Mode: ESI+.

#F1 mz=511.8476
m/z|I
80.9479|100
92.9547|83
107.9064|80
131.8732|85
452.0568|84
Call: Likely inorganic or metal-containing ion. Observed at 85 s. CE 21.

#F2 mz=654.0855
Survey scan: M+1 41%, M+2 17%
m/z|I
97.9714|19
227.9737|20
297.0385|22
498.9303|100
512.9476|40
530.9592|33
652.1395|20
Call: Likely inorganic or metal-containing ion. Observed at 112 s. CE 21.

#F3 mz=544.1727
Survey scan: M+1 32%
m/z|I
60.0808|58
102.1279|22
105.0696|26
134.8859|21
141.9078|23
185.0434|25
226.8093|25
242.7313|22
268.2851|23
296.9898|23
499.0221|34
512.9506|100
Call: Formula: undetermined. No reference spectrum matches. Observed at 131 s. CE 21.

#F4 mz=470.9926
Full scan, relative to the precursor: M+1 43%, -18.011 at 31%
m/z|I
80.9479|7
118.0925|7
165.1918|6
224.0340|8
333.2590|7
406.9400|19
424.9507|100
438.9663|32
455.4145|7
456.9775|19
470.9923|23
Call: Likely inorganic or metal-containing ion. Observed at 115 s. CE 21.

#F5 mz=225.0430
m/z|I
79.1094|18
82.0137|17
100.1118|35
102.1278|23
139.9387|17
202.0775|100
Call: Formula: undetermined. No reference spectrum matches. The spectrum may be mixed. Observed at 21 s. CE 21.

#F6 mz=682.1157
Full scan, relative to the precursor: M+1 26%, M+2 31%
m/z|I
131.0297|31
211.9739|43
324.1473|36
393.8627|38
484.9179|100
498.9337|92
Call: Likely inorganic or metal-containing ion. Observed at 126 s. CE 21.

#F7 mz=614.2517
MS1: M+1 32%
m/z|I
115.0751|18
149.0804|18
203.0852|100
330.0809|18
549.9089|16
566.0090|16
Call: Tentative formulas, best first: C32H41NO9P+, score 0.22. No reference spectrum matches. Observed at 154 s. CE 21.

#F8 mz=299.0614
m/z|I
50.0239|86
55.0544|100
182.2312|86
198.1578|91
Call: Ion formula probably C20H12OP+. May be an in-source fragment. The spectrum may be mixed. Observed at 9 s. CE 21.

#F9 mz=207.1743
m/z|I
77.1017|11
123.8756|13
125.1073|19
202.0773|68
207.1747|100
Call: Ion formula probably C14H23O+. Observed at 32 s. CE 21.

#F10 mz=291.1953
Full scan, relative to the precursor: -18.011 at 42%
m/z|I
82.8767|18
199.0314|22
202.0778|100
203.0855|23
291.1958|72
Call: Ion formula probably C18H27O3+. Some main peaks are unassigned, so the spectrum may be mixed. Observed at 19 s. CE 21.

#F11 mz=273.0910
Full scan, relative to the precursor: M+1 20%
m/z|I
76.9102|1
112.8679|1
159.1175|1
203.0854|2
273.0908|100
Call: Ion formula probably C19H13O2+. Observed at 186 s. CE 21.

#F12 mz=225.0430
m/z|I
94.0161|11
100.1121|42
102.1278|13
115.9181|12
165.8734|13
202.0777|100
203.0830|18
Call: Formula: undetermined. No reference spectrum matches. The spectrum may be mixed. Observed at 59 s. CE 21.

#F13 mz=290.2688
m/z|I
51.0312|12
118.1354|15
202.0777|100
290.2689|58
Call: Ion formula probably C16H36NO3+. Some main peaks are unassigned, so the spectrum may be mixed. Observed at 32 s. CE 21.

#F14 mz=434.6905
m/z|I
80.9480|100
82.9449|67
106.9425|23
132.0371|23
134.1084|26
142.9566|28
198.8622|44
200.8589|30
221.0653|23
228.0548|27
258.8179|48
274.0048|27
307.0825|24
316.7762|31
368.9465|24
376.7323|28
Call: Likely inorganic or metal-containing ion. Observed at 96 s. CE 21.

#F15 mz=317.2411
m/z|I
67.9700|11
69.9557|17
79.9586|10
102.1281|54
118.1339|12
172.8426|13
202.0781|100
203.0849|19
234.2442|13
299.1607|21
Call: Formula: undetermined. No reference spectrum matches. Observed at 57 s. CE 21.

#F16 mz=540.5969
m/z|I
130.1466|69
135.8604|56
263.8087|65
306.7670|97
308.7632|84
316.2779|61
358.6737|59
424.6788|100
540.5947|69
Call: Likely inorganic or metal-containing ion. Observed at 87 s. CE 21.

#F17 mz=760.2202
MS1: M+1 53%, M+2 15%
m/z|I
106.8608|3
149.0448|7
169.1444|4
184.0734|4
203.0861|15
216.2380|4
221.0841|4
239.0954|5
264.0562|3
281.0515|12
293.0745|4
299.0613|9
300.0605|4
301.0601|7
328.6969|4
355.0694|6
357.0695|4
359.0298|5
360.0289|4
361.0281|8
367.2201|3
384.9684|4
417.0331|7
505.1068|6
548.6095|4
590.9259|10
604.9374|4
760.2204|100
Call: Formula: undetermined. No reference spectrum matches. Observed at 116 s. CE 21.

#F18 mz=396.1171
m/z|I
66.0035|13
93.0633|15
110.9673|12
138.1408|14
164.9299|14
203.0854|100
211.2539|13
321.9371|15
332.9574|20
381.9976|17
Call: Formula: undetermined. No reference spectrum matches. Observed at 121 s. CE 21.

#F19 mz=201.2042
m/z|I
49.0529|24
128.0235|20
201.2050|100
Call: Ion formula C12H26NO+; adduct and structure open. The selected precursor is its M+1 isotope peak. Observed at 9 s. CE 21.

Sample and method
Species: Homo sapiens; human cytomegalovirus
Acquired on: Thermo Orbitrap Exploris 240
Preparation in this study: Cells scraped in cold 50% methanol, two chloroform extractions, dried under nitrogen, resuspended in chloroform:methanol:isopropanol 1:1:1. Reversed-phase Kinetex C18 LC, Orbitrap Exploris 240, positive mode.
This injection: method: positive mode, reversed phase C18; strain: primary human foreskin fibroblasts (HFF); material: cultured primary fibroblast cells; dose: 100 ug/mL; treatment: HCMV infection with phosphonoacetic acid; time: 72 hours post infection
Data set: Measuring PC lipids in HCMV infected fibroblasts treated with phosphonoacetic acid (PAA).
